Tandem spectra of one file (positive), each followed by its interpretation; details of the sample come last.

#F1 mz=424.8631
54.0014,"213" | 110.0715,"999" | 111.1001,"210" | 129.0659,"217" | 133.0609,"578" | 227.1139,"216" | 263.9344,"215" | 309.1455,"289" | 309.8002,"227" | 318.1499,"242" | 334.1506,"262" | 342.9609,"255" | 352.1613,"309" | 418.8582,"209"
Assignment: Low-mass fragments fit 129.0659 C5H9N2O2+, 110.0715 C5H8N3+. Often a marker: 110.0715 (histidine immonium); isomers are possible. Formula: undetermined. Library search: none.

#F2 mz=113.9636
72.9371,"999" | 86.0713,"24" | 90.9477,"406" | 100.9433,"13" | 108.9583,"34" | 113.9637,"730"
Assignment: Reads as iron adduct ion (FeC2H4NO+). Confidence 0.97.

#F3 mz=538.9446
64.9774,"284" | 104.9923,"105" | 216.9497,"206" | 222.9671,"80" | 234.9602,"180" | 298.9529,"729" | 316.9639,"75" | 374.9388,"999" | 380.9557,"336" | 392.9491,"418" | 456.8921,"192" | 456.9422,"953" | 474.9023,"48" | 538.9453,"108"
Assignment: Reads as inorganic or metal-containing ion. Confidence 0.80.
